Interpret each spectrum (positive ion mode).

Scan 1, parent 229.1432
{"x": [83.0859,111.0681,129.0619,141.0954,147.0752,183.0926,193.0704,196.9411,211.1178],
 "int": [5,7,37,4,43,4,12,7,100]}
Best ion formula, uncertain: C12H21O4+. This scan alone may not settle the call. Some main peaks are unassigned, so the spectrum may be mixed. RT 18.4 min.

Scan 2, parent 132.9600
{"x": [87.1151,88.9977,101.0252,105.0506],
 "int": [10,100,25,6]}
Reads as inorganic or metal-containing ion. This scan alone may not settle the call. RT 18.4 min.

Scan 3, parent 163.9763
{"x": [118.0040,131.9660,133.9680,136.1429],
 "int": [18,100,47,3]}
Reads as inorganic or metal-containing ion. This scan alone may not settle the call. RT 18.4 min.

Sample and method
Source: Homo sapiens
Mass spectrometer: LTQ Orbitrap Velos (Thermo Scientific)
Study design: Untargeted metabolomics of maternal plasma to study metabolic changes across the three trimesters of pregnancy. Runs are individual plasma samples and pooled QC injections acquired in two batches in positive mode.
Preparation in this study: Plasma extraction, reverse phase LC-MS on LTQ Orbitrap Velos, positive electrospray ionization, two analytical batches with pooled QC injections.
Material: maternal plasma
Study: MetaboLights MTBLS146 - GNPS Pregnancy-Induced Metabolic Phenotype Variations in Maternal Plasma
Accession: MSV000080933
